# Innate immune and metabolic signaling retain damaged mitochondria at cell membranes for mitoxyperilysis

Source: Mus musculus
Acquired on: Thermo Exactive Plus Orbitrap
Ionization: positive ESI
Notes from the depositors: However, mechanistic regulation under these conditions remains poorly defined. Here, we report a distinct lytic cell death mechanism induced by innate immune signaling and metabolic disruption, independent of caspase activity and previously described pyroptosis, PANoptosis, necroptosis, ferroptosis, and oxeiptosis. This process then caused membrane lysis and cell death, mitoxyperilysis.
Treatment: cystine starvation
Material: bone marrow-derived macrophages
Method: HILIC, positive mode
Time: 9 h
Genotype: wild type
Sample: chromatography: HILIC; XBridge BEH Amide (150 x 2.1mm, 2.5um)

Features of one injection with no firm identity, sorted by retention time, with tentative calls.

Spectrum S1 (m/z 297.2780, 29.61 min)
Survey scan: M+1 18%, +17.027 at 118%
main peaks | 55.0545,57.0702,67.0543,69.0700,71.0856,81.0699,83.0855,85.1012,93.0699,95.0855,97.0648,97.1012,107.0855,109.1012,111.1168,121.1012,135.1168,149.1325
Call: A weak lead: FA 18:1 methyl ester, C19H36O2, [M+H]+. Confidence 0.65.
Fragment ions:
  55.0545 C4H7+
  57.0702 C4H9+
  67.0543 C5H7+
  69.0700 C5H9+
  71.0856 C5H11+
  81.0699 C6H9+
  83.0855 C6H11+
  85.1012 C6H13+
  93.0699 C7H9+
  95.0855 C7H11+
  97.0648 C6H9O+
  97.1012 C7H13+
  107.0855 C8H11+
  109.1012 C8H13+
  111.1168 C8H15+
  121.1012 C9H13+
  135.1168 C10H15+
  149.1325 C11H17+

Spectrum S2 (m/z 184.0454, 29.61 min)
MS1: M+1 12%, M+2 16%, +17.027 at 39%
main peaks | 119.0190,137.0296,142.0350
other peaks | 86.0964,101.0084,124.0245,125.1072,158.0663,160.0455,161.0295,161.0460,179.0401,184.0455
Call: Reads as magnesium adduct ion (MgC6H10NO4+). Confidence 0.63.

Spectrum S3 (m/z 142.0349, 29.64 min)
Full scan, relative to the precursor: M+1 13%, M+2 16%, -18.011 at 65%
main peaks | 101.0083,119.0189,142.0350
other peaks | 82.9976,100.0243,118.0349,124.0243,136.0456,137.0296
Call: Reads as magnesium adduct ion (MgC4H8NO3+). Confidence 0.95.

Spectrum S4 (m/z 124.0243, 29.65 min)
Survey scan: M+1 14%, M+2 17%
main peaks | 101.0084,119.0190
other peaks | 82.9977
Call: Reads as magnesium adduct ion (MgC4H6NO2+). Confidence 0.91.

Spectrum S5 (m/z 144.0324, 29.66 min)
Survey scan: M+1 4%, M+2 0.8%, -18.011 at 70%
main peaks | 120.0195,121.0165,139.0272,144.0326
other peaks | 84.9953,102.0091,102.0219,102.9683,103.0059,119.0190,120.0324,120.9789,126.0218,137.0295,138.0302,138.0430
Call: Reads as calcium adduct ion (CaC4H10NO2+). Confidence 0.57.

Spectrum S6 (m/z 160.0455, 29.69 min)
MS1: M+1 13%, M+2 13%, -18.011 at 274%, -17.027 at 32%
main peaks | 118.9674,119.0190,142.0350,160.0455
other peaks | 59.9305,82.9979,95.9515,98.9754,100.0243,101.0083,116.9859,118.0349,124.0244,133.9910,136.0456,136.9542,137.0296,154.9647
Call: Reads as magnesium adduct ion (MgC4H10NO4+). Confidence 0.84.

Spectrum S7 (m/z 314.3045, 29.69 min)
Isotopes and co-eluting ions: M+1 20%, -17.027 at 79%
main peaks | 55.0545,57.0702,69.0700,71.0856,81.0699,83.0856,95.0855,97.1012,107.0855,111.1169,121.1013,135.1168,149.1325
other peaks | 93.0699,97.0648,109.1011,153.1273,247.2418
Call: Ion C19H40NO2+, likely [M+NH4]+ of C19H36O2; structure open. Likely class: Fatty Acyls. Confidence 0.72.
Fragment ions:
  55.0545 C4H7+
  57.0702 C4H9+
  69.0700 C5H9+
  71.0856 C5H11+
  81.0699 C6H9+
  83.0856 C6H11+
  93.0699 C7H9+
  95.0855 C7H11+
  97.0648 C6H9O+
  97.1012 C7H13+
  107.0855 C8H11+
  109.1011 C8H13+
  111.1169 C8H15+
  121.1013 C9H13+
  135.1168 C10H15+
  149.1325 C11H17+
  153.1273 C10H17O+
  247.2418 C18H31+ (CH9NO2 lost)

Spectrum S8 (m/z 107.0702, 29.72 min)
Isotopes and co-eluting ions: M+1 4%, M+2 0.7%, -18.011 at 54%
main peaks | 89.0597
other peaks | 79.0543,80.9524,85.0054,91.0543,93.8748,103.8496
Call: Ion formula probably C4H11O3+. This spectrum alone may not be enough to confirm it. Confidence 0.82.
Fragment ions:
  89.0597 C4H9O2+ (H2O lost)
Possible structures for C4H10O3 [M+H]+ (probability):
  Diethylene glycol, OCCOCCO: 0.35
  4-hydroperoxybutan-1-ol, OCCCCOO: 0.08
  3-hydroperoxybutan-2-ol, CC(O)C(C)OO: 0.04
  not listed: 0.53
